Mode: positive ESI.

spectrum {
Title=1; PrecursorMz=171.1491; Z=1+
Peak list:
    171.1494|10000 <precursor>
    89.0711|9136 <C3H9N2O+ (loss of C6H10)>
    72.0447|6211 <C3H6NO+ (loss of C6H13N)>
    148.9774|3364
    83.0857|2098 <C6H11+ (loss of C3H8N2O)>
    130.9664|1749
    125.9613|692
    107.9504|690
    55.0547|687 <C4H7+>
    89.9400|638
    143.0854|533
    156.0936|475
}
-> Ion C9H19N2O+, likely [M+H]+ of C9H18N2O; structure open. Estimated probability 0.88. It comes off at 318 s.
Structure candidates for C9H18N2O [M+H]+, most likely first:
  3-Cyclohexyl-1,1-dimethylurea, CN(C)C(=O)NC1CCCCC1: 28%
  something else: 72%

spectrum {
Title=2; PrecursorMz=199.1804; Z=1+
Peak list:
    74.0968|10000 <C4H12N+>
    100.0758|3479 <C5H10NO+ (loss of C6H13N)>
    199.1799|2852 <precursor>
    157.1013|1381
    143.0855|899
    83.0858|446 <C6H11+>
}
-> [M+H]+ of C11H22N2O; a weak lead is 3-cyclohexyl-1,1-diethylurea, CCN(CC)C(=O)NC1CCCCC1 or something close to it. Class: Organic carbonic acids and derivatives. Estimated probability 0.50. It comes off at 319 s.
Structure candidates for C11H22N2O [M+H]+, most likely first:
  3-cyclohexyl-1,1-diethylurea, CCN(CC)C(=O)NC1CCCCC1: 27%
  something else: 73%

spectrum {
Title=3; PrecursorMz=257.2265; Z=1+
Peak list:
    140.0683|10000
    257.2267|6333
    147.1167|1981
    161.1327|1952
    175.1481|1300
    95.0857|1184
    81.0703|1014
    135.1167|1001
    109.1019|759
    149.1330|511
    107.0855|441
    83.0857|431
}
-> The ion is C19H29+. It comes off at 335 s.

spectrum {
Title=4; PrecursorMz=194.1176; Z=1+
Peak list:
    194.1178|10000 <precursor>
    135.0442|7139 <C8H7O2+ (loss of C3H9N)>
    58.0657|2017 <C3H8N+>
    107.0493|293 <C7H7O+ (loss of C4H9NO)>
}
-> [M]+ of C11H16NO2; best candidate, uncertain: (4-carboxyphenyl)methyl-trimethylazanium, C[N+](C)(C)Cc1ccc(C(=O)O)cc1. Estimated probability 0.58. It comes off at 318 s.
Structure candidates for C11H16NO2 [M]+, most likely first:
  (4-carboxyphenyl)methyl-trimethylazanium, C[N+](C)(C)Cc1ccc(C(=O)O)cc1: 58%
  (3-carboxyphenyl)methyl-trimethylazanium, C[N+](C)(C)Cc1cccc(C(=O)O)c1: 6%
  something else: 36%

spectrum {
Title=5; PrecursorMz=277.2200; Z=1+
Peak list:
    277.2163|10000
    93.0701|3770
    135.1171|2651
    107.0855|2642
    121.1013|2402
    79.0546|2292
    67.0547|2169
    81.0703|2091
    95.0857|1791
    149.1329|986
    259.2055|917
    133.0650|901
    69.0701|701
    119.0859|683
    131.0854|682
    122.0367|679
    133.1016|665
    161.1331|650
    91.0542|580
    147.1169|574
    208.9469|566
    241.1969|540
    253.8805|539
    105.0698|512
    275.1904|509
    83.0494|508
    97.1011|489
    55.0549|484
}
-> Fragments with one fitting formula: 69.0701 C5H9+, 67.0547 C5H7+, 55.0549 C4H7+. Candidate ion formulas, none certain: C15H33O2S+, score 0.17. It comes off at 331 s.

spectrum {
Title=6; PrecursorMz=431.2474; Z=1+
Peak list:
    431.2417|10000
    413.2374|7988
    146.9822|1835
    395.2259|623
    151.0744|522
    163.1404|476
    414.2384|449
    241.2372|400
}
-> Neutral losses: H2O to 413.2374. Candidate ion formulas, none certain: C23H35N4O2S+, score 0.18. It comes off at 334 s.

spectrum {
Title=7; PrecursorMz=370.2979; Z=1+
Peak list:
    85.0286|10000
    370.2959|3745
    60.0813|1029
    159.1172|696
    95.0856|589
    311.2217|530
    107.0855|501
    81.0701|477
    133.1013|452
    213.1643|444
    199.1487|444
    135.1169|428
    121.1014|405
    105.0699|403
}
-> Fragments with one fitting formula: 159.1172 C12H15+, 107.0855 C8H11+, 95.0856 C7H11+, 85.0286 C4H5O2+, 60.0813 C3H10N+. Often a marker: 85.0286 (the acylcarnitine marker); isomers are possible. It comes off at 332 s.

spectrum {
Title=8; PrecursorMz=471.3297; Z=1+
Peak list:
    471.3300|10000 <precursor>
    115.0367|2739 <C3H8NaO3+>
    379.2805|942
    431.2790|499
    254.2520|120
    391.8686|117
}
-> Ion C24H48NaO7+, likely [M+Na]+ of C24H48O7; structure open. Estimated probability 0.73. It comes off at 318 s.

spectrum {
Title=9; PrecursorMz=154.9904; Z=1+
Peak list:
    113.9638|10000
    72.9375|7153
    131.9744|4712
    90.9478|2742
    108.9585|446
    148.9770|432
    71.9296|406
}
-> Reads as inorganic or metal-containing ion. Estimated probability 0.80. It comes off at 324 s.

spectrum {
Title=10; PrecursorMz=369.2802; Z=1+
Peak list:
    369.2810|10000 <precursor>
    85.0285|1901 <C4H5O2+>
    159.1171|1807 <C12H15+>
    133.1013|1793 <C10H13+>
    147.1172|1622 <C11H15+>
    95.0857|1605 <C7H11+>
    81.0701|1432 <C6H9+>
    161.1325|1360 <C12H17+>
    185.1328|1328 <C14H17+>
    173.1331|1135 <C13H17+>
    105.0701|1126 <C8H9+>
    109.1015|1115 <C8H13+>
    241.1952|1100 <C18H25+>
    337.2527|1092 <C24H33O+ (loss of CH4O)>
    213.1637|1055 <C16H21+>
    121.1013|1053 <C9H13+>
    119.0854|1033 <C9H11+>
    199.1485|998 <C15H19+>
    107.0856|987 <C8H11+>
    175.1483|963 <C13H19+>
    145.1019|616 <C11H13+>
    135.1170|607 <C10H15+>
    93.0700|572 <C7H9+>
    131.0856|570 <C10H11+>
    227.1799|547 <C17H23+>
    115.0754|516 <C6H11O2+>
    149.1324|455 <C11H17+>
    201.1643|439 <C15H21+>
}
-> Ion C25H37O2+, likely [M+H-2H2O]+ of C25H40O4; structure open. Class: Steroids and steroid derivatives. Estimated probability 0.73. It comes off at 317 s.

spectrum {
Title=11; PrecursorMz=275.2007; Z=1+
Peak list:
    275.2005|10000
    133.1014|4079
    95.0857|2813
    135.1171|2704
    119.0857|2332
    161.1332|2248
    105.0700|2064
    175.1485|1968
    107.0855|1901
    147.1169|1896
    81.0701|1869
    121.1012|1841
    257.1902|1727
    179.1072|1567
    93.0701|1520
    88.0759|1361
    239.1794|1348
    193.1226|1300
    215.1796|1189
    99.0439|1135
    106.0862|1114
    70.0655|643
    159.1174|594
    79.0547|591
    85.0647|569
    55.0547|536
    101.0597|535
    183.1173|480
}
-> Neutral losses: H2O to 257.1902, 2 H2O to 239.1794, C2H4O2 to 215.1796. Fragments with one fitting formula: 161.1332 C12H17+, 159.1174 C12H15+, 147.1169 C11H15+, 135.1171 C10H15+, 133.1014 C10H13+, 121.1012 C9H13+, 119.0857 C9H11+, 107.0855 C8H11+, 105.0700 C8H9+, 101.0597 C5H9O2+, 99.0439 C5H7O2+, 95.0857 C7H11+, 93.0701 C7H9+, 85.0647 C5H9O+, 81.0701 C6H9+, 79.0547 C6H7+, 70.0655 C4H8N+, 55.0547 C4H7+. Often a marker: 70.0655 (proline immonium); isomers are possible. It comes off at 334 s.

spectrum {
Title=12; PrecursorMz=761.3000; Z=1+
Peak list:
    299.1389|10000 <C17H19N2O3+>
    86.0965|1678 <C5H12N+>
    475.1730|1550 <C23H27N2O9+>
    70.0655|1061 <C4H8N+>
    72.0811|988 <C4H10N+>
    300.1408|940
    84.0809|479 <C5H10N+>
    129.1021|470 <C6H13N2O+>
}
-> Best ion formula, uncertain: C39H45N4O12+. Estimated probability 0.62. It comes off at 317 s.
Structure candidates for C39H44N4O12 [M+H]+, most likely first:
  Bilirubin glucuronide, C=CC1=C(C)C(=Cc2[nH]c(Cc3[nH]c(C=C4NC(=O)C(C)=C4C=C)c(C)c3CCC(=O)O)c(CCC(=O)OC3OC(C(=O)O)C(O)C(O)C3O)c2C)NC1=O: 30%
  mono(glucosyluronic acid)bilirubin, C=CC1=C(C)C(=Cc2[nH]c(Cc3[nH]c(C=C4NC(=O)C(C)=C4C=C)c(C)c3CCC(=O)OC3OC(C(=O)O)C(O)C(O)C3O)c(CCC(=O)O)c2C)NC1=O: 15%
  something else: 55%

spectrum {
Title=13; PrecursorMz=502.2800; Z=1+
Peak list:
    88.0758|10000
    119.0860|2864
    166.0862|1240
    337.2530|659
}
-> Candidate ion formulas, none certain: C28H40NO7+, score 0.87. Assuming C28H40NO7+: fragment formulas: 337.2530 C24H33O+, 166.0862 C9H12NO2+, 119.0860 C9H11+, 88.0758 C4H10NO+. It comes off at 329 s.

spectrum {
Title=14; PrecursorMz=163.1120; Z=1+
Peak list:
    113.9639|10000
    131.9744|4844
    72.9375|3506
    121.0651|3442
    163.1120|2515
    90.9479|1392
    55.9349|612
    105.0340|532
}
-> Reads as inorganic or metal-containing ion. Estimated probability 0.80. It comes off at 324 s.

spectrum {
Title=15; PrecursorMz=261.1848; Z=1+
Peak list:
    261.1853|10000 <precursor>
    245.0506|5547
    133.1011|4692 <C10H13+>
    201.1642|4165 <C15H21+ (loss of C2H4O2)>
    147.1174|4004 <C11H15+>
    119.0855|3662 <C9H11+>
    95.0856|3354 <C7H11+>
    81.0702|3323 <C6H9+>
    105.0702|3315 <C8H9+>
    243.1751|3186 <C17H23O+ (loss of H2O)>
    121.1015|3110 <C9H13+>
    161.1325|2654 <C12H17+>
    225.1644|1552 <C17H21+ (loss of 2 H2O)>
    109.1018|1453 <C8H13+>
    145.1013|1302 <C11H13+>
    246.0532|1281
    93.0700|1176 <C7H9+>
    173.1327|1141 <C13H17+ (loss of C4H8O2)>
    91.0541|1055 <C7H7+>
    243.2132|1028
    159.1170|920 <C12H15+>
    135.1166|913 <C10H15+>
    107.0858|847 <C8H11+>
    169.1007|801
    218.0580|732
    79.0544|728 <C6H7+>
    149.1334|725 <C11H17+>
    211.1466|722
}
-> The ion is C17H25O2+. Estimated probability 1.00. It comes off at 338 s.

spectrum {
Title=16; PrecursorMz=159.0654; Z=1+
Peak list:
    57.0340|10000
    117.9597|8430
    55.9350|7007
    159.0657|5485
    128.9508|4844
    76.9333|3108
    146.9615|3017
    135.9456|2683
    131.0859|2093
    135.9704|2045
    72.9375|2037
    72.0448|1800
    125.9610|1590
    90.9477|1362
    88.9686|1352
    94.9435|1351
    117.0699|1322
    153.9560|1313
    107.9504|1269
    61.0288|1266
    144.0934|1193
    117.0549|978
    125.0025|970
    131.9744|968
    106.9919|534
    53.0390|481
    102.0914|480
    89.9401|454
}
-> Ion C7H11O4+, likely [M+H]+ of C7H10O4; structure open. It comes off at 323 s.

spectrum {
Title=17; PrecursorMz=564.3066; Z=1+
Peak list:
    146.9819|10000 <C2H5NaO4P+>
    86.0965|3506 <C5H12N+>
    505.2346|2286 <C25H39NaO7P+ (loss of C3H9N)>
    381.2423|1761 <C25H33O3+>
    104.1071|963 <C5H14NO+>
    93.0699|491 <C7H9+>
    105.0703|467 <C8H9+>
    564.3099|451 <precursor>
    131.0861|447 <C10H11+>
    67.0547|443 <C5H7+>
}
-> Probably LPC 20:5, C28H48NO7P, as [M+Na]+. Estimated probability 0.80. It comes off at 337 s.

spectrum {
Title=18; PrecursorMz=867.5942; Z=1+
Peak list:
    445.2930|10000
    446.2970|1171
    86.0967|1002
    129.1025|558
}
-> Fragments with one fitting formula: 129.1025 C6H13N2O+, 86.0967 C5H12N+. It comes off at 336 s.

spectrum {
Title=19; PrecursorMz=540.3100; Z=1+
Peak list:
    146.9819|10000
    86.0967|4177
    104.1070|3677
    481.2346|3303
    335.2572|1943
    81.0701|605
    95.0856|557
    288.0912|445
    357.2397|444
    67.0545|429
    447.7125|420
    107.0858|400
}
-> Fragments with one fitting formula: 104.1070 C5H14NO+, 95.0856 C7H11+, 86.0967 C5H12N+, 81.0701 C6H9+. Often a marker: 104.1070 (choline), 86.0967 (leucine or isoleucine immonium); isomers are possible. It comes off at 335 s.

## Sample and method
Source: Mus musculus
Instrument: Q Exactive
Method: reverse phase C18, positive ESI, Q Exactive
Extract: methanol-water (1:1)
Material: ileum
Title: ABX 3D Mouse Plates 1-16
